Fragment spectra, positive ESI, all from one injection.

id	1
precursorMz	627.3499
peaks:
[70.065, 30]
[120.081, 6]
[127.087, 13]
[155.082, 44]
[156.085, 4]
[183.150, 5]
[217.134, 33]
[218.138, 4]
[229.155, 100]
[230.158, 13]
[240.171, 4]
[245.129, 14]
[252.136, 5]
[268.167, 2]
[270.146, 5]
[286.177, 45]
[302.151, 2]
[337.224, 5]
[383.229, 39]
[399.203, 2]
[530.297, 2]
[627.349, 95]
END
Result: Likely Isoleucine, L-prolyl-phenylalanyl-prolylglycyl-prolyl-, CCC(C)C(NC(=O)C1CCCN1C(=O)CNC(=O)C1CCCN1C(=O)C(Cc1ccccc1)NC(=O)C1CCCN1)C(=O)O or a close isomer (C32H46N6O7, [M+H]+). Elutes at 5.5 min.
Possible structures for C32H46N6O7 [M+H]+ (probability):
Isoleucine, L-prolyl-phenylalanyl-prolylglycyl-prolyl-, CCC(C)C(NC(=O)C1CCCN1C(=O)CNC(=O)C1CCCN1C(=O)C(Cc1ccccc1)NC(=O)C1CCCN1)C(=O)O (71%)
CC(C)CC(NC(=O)C1CCCN1C(=O)CNC(=O)C1CCCN1C(=O)C(Cc1ccccc1)NC(=O)C1CCCN1)C(=O)O (in silico) (3%)
not listed (26%)
Peaks:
627.349 C32H47N6O7+ (precursor)
286.177 C13H24N3O4+
270.146 C12H20N3O4+
245.129 C14H17N2O2+
229.155 C11H21N2O3+
217.134 C13H17N2O+
183.150 C10H19N2O+
155.082 C7H11N2O2+
127.087 C6H11N2O+
120.081 C8H10N+
70.065 C4H8N+

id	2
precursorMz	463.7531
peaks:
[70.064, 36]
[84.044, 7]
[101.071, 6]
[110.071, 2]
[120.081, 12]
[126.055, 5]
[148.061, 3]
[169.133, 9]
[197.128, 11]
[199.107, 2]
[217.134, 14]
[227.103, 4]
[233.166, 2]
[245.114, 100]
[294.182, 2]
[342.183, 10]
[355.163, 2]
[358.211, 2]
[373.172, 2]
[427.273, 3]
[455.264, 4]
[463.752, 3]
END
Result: Small ions: 120.081 C8H10N+, 101.071 C4H9N2O+, 70.064 C4H8N+. Elutes at 5.5 min.

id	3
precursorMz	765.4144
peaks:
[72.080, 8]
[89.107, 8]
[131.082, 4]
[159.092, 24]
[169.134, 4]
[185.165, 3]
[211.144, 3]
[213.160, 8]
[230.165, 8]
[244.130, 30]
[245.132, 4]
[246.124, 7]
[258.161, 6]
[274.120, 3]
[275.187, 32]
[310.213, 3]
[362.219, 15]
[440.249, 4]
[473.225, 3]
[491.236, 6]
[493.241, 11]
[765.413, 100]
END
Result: Best ion formula, uncertain: C35H57N8O11+. Elutes at 5.5 min.
Peaks:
765.413 C35H57N8O11+ (precursor)
258.161 C15H20N3O+
246.124 C13H16N3O2+
230.165 C14H20N3+
213.160 C11H21N2O2+
211.144 C11H19N2O2+
185.165 C10H21N2O+
169.134 C9H17N2O+
159.092 C10H11N2+
131.082 C5H11N2O2+
89.107 C4H13N2+
72.080 C4H10N+

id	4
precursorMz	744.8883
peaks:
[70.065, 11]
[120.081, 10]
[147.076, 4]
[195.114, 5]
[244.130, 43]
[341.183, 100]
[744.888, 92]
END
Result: Small ions: 120.081 C8H10N+, 70.065 C4H8N+. Elutes at 5.5 min.

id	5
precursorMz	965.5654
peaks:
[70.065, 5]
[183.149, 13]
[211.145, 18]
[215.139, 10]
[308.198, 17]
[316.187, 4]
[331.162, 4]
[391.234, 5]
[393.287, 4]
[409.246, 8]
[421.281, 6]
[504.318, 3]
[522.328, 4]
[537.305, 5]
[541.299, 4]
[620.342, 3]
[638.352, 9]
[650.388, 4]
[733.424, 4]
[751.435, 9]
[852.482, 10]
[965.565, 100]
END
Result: [M+H]+ of C45H76N10O13; a weak lead is CCC(C)C(N)C(=O)N1CCCC1C(=O)N1CCCC1C(=O)NC(CC(C)C)C(=O)NC(C(=O)NC(CCC(N)=O)C(=O)NC(C(=O)N1CCCC1C(=O)NC(C(=O)O)C(C)C)C(C)O)C(C)O or something close to it. Elutes at 5.5 min.
Possible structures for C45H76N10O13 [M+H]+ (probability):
CCC(C)C(N)C(=O)N1CCCC1C(=O)N1CCCC1C(=O)NC(CC(C)C)C(=O)NC(C(=O)NC(CCC(N)=O)C(=O)NC(C(=O)N1CCCC1C(=O)NC(C(=O)O)C(C)C)C(C)O)C(C)O (50%)
not listed (50%)
Peaks:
965.565 C45H77N10O13+ (precursor)
215.139 C10H19N2O3+
211.145 C11H19N2O2+
183.149 C10H19N2O+
70.065 C4H8N+

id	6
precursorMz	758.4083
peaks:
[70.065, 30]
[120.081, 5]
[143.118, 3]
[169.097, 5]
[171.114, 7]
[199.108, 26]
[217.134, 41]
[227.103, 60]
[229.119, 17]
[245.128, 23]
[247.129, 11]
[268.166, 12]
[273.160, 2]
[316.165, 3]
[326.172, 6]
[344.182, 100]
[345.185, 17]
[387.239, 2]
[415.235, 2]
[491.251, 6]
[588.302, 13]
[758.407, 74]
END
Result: Best ion formula, uncertain: C37H56N7O10+. A better scan would help confirm this. Elutes at 5.5 min.
Peaks:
758.407 C37H56N7O10+ (precursor)
268.166 C13H22N3O3+
245.128 C14H17N2O2+
217.134 C13H17N2O+
199.108 C9H15N2O3+
171.114 C8H15N2O2+
169.097 C8H13N2O2+
120.081 C8H10N+
70.065 C4H8N+

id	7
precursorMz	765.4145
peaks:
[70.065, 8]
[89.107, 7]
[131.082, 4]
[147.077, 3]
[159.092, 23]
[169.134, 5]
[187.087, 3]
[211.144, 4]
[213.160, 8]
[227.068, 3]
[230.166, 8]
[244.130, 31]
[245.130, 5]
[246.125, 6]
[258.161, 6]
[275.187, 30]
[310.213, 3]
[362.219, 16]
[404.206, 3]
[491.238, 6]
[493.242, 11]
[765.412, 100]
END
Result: Best ion formula, uncertain: C35H57N8O11+. Elutes at 5.5 min.
Peaks:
765.412 C35H57N8O11+ (precursor)
258.161 C15H20N3O+
230.166 C14H20N3+
213.160 C11H21N2O2+
211.144 C11H19N2O2+
187.087 C11H11N2O+
169.134 C9H17N2O+
159.092 C10H11N2+
147.077 C5H11N2O3+
131.082 C5H11N2O2+
89.107 C4H13N2+
70.065 C4H8N+

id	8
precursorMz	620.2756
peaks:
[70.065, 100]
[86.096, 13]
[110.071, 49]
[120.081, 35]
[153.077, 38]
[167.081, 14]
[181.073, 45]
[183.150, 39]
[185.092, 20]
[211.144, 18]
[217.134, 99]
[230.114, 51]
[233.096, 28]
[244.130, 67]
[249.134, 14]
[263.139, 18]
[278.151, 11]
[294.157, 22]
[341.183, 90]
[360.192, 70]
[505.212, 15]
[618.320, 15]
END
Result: C29H42N5O8S+; most likely C29H41N5O8S as [M+H]+. No structure assigned. Class: Polypeptides. A better scan would help confirm this. Elutes at 5.5 min.
Possible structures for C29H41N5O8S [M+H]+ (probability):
CSCCC(NC(=O)C(N)CCC(=O)O)C(=O)N1CCCC1C(=O)NC(Cc1ccccc1)C(=O)N1CCCC1C(=O)O (in silico) (18%)
not listed (82%)
Peaks:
263.139 C14H19N2O3+
244.130 C10H18N3O4+
230.114 C9H16N3O4+
217.134 C13H17N2O+
211.144 C11H19N2O2+
185.092 C8H13N2O3+
183.150 C10H19N2O+
181.073 C7H9N4O2+
167.081 C8H11N2O2+
120.081 C8H10N+
110.071 C5H8N3+
86.096 C5H12N+
70.065 C4H8N+

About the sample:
Species: Burkholderia dolosa
MS platform: impact II
Medium: LB
Time: 24 h
Extract: solid-phase extraction
Strain: AU0645
Study: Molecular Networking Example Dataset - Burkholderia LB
Tags: Burkholderia, ornibactin
